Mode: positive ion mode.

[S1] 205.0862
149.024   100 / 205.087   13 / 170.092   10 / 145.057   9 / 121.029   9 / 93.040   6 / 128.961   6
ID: Likely Monobutyl phthalate, CCCCOC(=O)c1ccccc1C(=O)O or a close isomer (C12H14O4, [M+H-H2O]+). Confidence 0.79. Retention 3.2 min.
Peaks:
  121.029 = C7H5O2+ (C5H8O lost)
  149.024 = C8H5O3+ (C4H8 lost)
  205.087 = C12H13O3+ (precursor)
Chance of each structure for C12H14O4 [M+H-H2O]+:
  Monobutyl phthalate, CCCCOC(=O)c1ccccc1C(=O)O 0.38
  none of these 0.62

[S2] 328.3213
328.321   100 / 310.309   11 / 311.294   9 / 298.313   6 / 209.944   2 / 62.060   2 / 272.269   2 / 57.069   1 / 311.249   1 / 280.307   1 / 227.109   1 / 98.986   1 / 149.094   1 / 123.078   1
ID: Tentatively NAE 18:0, CCCCCCCCCCCCCCCCCC(=O)NCCO or a related isomer (C20H41NO2, [M+H]+). Confidence 0.56. Retention 3.3 min.
Peaks:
  57.069 = C4H9+
  62.060 = C2H8NO+
  310.309 = C20H40NO+ (H2O lost)
  311.294 = C20H39O2+ (NH3 lost)
  328.321 = C20H42NO2+ (precursor)

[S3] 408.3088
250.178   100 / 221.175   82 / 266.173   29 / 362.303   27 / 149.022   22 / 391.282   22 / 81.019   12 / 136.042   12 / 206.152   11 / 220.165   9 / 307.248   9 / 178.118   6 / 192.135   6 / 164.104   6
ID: Precursor loses NH3 to 391.282, CH2O2 to 362.303. Retention 3.3 min.

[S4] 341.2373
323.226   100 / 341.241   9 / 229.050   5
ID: Reads as calcium adduct ion (CaC18H37O3+). Confidence 0.53. Retention 3.3 min.

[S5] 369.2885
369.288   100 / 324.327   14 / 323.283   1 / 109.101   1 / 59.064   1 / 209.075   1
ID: Tentative composition C20H43NaO2P+. This ion alone may not settle the call. Retention 3.2 min.

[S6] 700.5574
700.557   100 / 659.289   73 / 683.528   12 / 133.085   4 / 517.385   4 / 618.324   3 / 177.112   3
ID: Tentative composition C36H78NO11+. Retention 3.2 min.

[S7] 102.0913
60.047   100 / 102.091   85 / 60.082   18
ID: Tentative composition C5H12NO+. Retention 3.3 min.

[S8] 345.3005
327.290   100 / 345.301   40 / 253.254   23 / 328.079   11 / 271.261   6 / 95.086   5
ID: Ion C20H41O4+, likely [M+H]+ of C20H40O4; structure open. This scan alone may not settle the call. Confidence 0.90. Retention 3.1 min.
Peaks:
  95.086 = C7H11+
  253.254 = C17H33O+ (C3H8O3 lost)
  327.290 = C20H39O3+ (H2O lost)
  345.301 = C20H41O4+ (precursor)

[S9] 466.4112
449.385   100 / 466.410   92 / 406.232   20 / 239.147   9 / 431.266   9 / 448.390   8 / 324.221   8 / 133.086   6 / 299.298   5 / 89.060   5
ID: Ion C25H56NO6+, likely [M+NH4]+ of C25H52O6; structure open. This scan alone may not settle the call. Confidence 0.92. Retention 3.2 min.
Peaks:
  449.385 = C25H53O6+ (NH3 lost)
  466.410 = C25H56NO6+ (precursor)
Chance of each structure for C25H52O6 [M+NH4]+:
  CCCCCCCCCCCCCCCOCCOCCOCCOCCOCCO 0.48
  none of these 0.52

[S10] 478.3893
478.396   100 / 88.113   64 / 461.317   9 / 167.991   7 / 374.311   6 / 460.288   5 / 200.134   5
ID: Small ions: 88.113 C5H14N+. Ranked ion formulas (unconfirmed): C29H52NO4+ (36% of fragment height). Retention 3.2 min.

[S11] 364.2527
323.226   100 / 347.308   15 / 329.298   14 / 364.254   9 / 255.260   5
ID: Ranked ion formulas (unconfirmed): C18H38NO4S+ (38% of fragment height). Retention 3.3 min.

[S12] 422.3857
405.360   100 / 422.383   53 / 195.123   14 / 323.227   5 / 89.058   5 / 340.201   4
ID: Precursor loses NH3 to 405.360. Retention 3.2 min.

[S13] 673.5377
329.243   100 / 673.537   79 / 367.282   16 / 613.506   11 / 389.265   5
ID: Ranked ion formulas (unconfirmed): C37H73N2O8+ (100% of fragment height). Retention 3.2 min.

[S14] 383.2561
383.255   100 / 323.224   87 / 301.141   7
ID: Composition C20H40KO4+; not identified further. This ion alone may not settle the call. Retention 3.2 min.

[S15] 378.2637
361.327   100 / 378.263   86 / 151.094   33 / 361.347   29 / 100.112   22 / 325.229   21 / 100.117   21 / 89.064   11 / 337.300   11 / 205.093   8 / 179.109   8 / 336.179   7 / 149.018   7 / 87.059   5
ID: Tentative composition C22H36NO4+. Retention 3.2 min.

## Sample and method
Species: Homo sapiens
Strain: HuH-7_Lok
Genotype: empty vector
Treatment: BSA-oleic acid
Dose: 200 uM
Medium: delipidated serum DMEM
Material: cells
Time: 24 hours
Method: positive mode QTOF
Dataset: Metabolomics Workbench ST000680 - GNPS - Functional genomics study on Non Alcoholic fatty liver disease (NAFLD) - part III
MassIVE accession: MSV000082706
